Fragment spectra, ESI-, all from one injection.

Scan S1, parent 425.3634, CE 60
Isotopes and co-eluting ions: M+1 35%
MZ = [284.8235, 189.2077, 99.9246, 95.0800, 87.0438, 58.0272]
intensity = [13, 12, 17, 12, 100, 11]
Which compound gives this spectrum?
Tentative composition C26H49O4-. This scan alone may not settle the call. RT = 10.6 min

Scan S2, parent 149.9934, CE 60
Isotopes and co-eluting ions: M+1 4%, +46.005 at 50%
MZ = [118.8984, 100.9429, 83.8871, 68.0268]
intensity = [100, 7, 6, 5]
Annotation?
Likely inorganic or metal-containing ion. Confidence 0.65. RT = 10.7 min

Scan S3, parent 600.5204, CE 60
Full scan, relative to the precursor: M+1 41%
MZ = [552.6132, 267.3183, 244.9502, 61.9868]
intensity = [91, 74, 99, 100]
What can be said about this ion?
Likely inorganic or metal-containing ion. Confidence 0.65. RT = 11.4 min

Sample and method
Mass spectrometer: Thermo Q Exactive Orbitrap
This injection: run type: pooled QC; chromatography: Reversed phase; ACQUITY UPLC HSS T3 (100 x 2.1mm, 1.8um); duration: 2 weeks; material: Feces
Dataset: Bashaga Mongolian medicine anti-liver based on ' intestinal flora-tryptophan metabolism-liver axis ' Study on the mechanism of fiber action
